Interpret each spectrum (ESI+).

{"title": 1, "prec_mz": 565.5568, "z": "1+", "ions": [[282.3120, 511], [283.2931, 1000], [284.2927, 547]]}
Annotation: Tentative composition C36H71N2O2+. The selected precursor is its M+2 isotope peak. It comes off at 1521 s.

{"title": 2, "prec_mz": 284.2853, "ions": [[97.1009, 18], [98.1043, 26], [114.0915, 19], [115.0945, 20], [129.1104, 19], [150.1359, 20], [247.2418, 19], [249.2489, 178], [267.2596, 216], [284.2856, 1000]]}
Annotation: Mass differences fit NH3 to 267.2596, H2O + NH3 to 249.2489. It comes off at 1521 s.

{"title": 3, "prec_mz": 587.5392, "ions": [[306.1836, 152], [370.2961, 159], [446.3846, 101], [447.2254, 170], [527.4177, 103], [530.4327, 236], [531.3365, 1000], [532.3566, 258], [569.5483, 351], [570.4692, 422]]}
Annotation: Tentative composition C39H71O3+. Another ion of the same compound would help confirm this. Some main peaks are unassigned, so the spectrum may be mixed. It comes off at 1530 s.

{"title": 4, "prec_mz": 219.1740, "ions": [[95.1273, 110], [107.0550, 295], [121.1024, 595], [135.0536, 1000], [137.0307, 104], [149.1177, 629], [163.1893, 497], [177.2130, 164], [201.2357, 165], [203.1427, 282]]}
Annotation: Tentative composition C15H23O+. A better scan would help confirm this. It comes off at 1536 s.

{"title": 5, "prec_mz": 308.2940, "ions": [[95.0854, 187, "C7H11+"], [97.1011, 118, "C7H13+"], [109.1013, 180, "C8H13+ (loss of C12H25NO)"], [114.0915, 104, "C6H12NO+ (loss of C14H26)"], [121.1014, 102, "C9H13+ (loss of C11H25NO)"], [123.1171, 148, "C9H15+ (loss of C11H23NO)"], [135.1172, 110, "C10H15+ (loss of C10H23NO)"], [273.2582, 622, "C20H33+ (loss of H2O + NH3)"], [291.2690, 992, "C20H35O+ (loss of NH3)"], [308.2953, 1000, "C20H38NO+ precursor"]]}
Annotation: Probably FA 20:2 amide, C20H37NO, as [M+H]+. It comes off at 1537 s.

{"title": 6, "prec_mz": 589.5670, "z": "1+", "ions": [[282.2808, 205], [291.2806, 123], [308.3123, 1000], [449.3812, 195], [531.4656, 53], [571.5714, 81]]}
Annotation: Tentative composition C38H73N2O2+. A better scan would help confirm this. Some main peaks are unassigned, so the spectrum may be mixed. It comes off at 1541 s.

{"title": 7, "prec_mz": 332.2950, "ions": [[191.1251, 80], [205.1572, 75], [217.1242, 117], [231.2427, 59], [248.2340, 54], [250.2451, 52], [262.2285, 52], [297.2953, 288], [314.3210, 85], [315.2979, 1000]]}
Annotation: Tentative composition C22H38NO+. A better scan would help confirm this. Some main peaks are unassigned, so the spectrum may be mixed. It comes off at 1545 s.

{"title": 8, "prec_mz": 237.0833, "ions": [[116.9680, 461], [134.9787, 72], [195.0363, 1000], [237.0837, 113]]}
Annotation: Reads as calcium adduct ion (CaC8H21O3S+). It comes off at 1551 s.

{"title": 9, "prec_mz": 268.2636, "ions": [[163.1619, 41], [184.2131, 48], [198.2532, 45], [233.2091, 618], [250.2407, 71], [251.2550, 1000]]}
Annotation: The ion is C17H34NO+. A better scan would help confirm this. Some main peaks are unassigned, so the spectrum may be mixed. It comes off at 1553 s.

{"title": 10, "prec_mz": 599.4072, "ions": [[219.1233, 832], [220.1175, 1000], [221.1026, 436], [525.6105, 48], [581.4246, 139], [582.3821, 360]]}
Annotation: Mass differences fit NH3 to 582.3821. Tentative formulas, best first: C32H59N2O6S+ 0.08. It comes off at 1558 s.

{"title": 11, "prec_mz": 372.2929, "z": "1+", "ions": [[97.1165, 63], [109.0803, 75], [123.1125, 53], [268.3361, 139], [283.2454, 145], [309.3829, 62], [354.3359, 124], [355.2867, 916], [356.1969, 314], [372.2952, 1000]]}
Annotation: The ion is C21H42NO2S+. A better scan would help confirm this. Some main peaks are unassigned, so the spectrum may be mixed. It comes off at 1561 s.

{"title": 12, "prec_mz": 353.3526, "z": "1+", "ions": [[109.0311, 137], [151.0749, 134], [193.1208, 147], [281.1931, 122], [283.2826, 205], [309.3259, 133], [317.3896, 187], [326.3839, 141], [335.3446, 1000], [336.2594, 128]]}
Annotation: Tentative composition C22H45N2O+. A better scan would help confirm this. It comes off at 1566 s.

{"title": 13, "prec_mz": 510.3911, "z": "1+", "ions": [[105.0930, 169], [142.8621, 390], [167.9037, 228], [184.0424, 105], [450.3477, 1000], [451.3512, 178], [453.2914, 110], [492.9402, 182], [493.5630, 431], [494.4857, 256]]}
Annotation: Tentative composition C26H57NO6P+. It comes off at 1567 s.

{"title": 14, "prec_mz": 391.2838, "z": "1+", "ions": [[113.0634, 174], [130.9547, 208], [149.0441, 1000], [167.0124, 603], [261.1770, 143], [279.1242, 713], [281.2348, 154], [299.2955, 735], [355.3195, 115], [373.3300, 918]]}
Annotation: Tentative composition C24H39O4+. Some main peaks are unassigned, so the spectrum may be mixed. It comes off at 1569 s.

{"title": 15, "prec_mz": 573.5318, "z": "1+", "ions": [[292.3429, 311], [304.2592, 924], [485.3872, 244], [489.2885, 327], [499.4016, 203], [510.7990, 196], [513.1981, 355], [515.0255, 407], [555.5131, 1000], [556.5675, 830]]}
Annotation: The ion is C35H70N2NaO2+. Another ion of the same compound would help confirm this. It comes off at 1570 s.

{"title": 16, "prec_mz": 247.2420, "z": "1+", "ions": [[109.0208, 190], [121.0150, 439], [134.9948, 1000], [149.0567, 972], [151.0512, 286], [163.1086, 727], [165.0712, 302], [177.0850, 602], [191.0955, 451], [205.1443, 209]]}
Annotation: The ion is C18H31+. A better scan would help confirm this. Some main peaks are unassigned, so the spectrum may be mixed. It comes off at 1573 s.

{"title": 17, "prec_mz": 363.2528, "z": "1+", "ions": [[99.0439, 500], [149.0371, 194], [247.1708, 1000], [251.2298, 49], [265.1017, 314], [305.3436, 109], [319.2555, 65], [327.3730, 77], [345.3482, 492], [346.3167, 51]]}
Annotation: Tentative composition C22H35O4+. It comes off at 1574 s.

{"title": 18, "prec_mz": 539.5513, "z": "1+", "ions": [[104.1070, 119, "C5H14NO+"], [184.0737, 274], [185.0770, 58], [270.2793, 1000, "C17H36NO+"]]}
Annotation: Tentative composition C34H71N2O2+. It comes off at 1581 s.

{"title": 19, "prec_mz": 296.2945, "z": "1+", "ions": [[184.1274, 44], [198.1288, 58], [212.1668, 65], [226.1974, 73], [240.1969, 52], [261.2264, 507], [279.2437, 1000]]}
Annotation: The ion is C19H38NO+. A better scan would help confirm this. Some main peaks are unassigned, so the spectrum may be mixed. It comes off at 1597 s.

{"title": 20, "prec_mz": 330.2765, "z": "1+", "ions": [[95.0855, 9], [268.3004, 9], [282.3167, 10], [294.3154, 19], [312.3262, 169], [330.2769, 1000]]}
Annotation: The ion is C20H37NNaO+. Another ion of the same compound would help confirm this. It comes off at 1597 s.

{"title": 21, "prec_mz": 282.2791, "z": "1+", "ions": [[95.0854, 80, "C7H11+ (loss of C11H25NO)"], [97.1011, 130, "C7H13+ (loss of C11H23NO)"], [111.1169, 90, "C8H15+ (loss of C10H21NO)"], [114.0914, 106, "C6H12NO+ (loss of C12H24)"], [128.1072, 84, "C7H14NO+ (loss of C11H22)"], [135.1171, 108, "C10H15+ (loss of C8H21NO)"], [149.1327, 104, "C11H17+ (loss of C7H19NO)"], [247.2425, 336, "C18H31+ (loss of H2O + NH3)"], [265.2529, 302, "C18H33O+ (loss of NH3)"], [282.2796, 1000, "C18H36NO+ precursor"]]}
Annotation: A weak lead: FA 18:1 amide, C18H35NO, [M+H]+. It comes off at 1602 s.

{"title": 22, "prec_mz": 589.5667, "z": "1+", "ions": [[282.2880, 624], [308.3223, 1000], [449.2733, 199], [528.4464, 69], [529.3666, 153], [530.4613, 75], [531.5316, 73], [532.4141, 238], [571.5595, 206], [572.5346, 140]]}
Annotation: Tentative composition C38H73N2O2+. Some main peaks are unassigned, so the spectrum may be mixed. It comes off at 1606 s.

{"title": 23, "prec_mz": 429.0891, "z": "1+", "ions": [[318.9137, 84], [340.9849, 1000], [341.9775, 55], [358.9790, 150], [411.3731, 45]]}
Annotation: Reads as siloxane background ion. A better scan would help confirm this. It comes off at 1608 s.

{"title": 24, "prec_mz": 279.2683, "ions": [[95.0854, 46, "C7H11+ (loss of C12H24O)"], [97.1010, 52, "C7H13+ (loss of C12H22O)"], [109.1012, 41, "C8H13+ (loss of C11H22O)"], [111.1169, 38, "C8H15+ (loss of C11H20O)"], [121.1012, 21, "C9H13+ (loss of C10H22O)"], [123.1169, 27, "C9H15+ (loss of C10H20O)"], [135.1170, 33, "C10H15+ (loss of C9H20O)"], [149.1327, 30, "C11H17+ (loss of C8H18O)"], [261.2579, 154, "C19H33+ (loss of H2O)"], [279.2683, 1000, "C19H35O+ precursor"]]}
Annotation: A weak lead: FA 19:1, C19H36O2, [M+H-H2O]+. It comes off at 1614 s.

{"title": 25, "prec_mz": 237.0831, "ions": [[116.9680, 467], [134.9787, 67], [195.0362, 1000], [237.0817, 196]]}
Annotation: Reads as calcium adduct ion (CaC8H21O3S+). It comes off at 1616 s.

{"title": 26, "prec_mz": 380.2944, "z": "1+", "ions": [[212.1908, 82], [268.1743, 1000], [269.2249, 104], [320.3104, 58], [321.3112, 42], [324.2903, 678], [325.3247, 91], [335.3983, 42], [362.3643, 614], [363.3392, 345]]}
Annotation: The ion is C26H38NO+. A better scan would help confirm this. It comes off at 1622 s.

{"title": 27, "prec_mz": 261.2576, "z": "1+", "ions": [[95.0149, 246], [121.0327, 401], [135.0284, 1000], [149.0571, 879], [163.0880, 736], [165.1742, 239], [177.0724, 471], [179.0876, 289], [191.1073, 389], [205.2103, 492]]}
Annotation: Tentative composition C19H33+. A better scan would help confirm this. Some main peaks are unassigned, so the spectrum may be mixed. It comes off at 1632 s.

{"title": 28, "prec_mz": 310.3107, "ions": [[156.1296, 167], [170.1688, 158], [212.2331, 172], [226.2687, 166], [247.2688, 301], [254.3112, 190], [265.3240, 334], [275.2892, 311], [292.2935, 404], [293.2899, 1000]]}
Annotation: Tentative composition C20H40NO+. A better scan would help confirm this. It comes off at 1633 s.

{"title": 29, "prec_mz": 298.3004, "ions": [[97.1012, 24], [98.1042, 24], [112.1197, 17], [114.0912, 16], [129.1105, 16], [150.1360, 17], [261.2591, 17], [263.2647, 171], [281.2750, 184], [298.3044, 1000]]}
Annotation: Mass differences fit NH3 to 281.2750, H2O + NH3 to 263.2647. By mass alone: 97.1012 C7H13+. It comes off at 1633 s.

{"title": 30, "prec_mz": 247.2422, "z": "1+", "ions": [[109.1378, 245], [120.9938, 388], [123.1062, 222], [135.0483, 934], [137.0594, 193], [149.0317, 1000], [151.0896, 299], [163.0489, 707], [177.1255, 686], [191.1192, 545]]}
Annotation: The ion is C18H31+. A better scan would help confirm this. Some main peaks are unassigned, so the spectrum may be mixed. It comes off at 1637 s.

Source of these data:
Organism or sample type: Homo sapiens
MS platform: LTQ Orbitrap Velos
Preparation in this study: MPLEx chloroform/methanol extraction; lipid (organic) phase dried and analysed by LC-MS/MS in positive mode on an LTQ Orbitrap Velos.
This injection: treatment: icMERS-CoV infection; material: Calu-3 2B4 cells; time: 12 hours; method: lipidomics, positive mode
Title: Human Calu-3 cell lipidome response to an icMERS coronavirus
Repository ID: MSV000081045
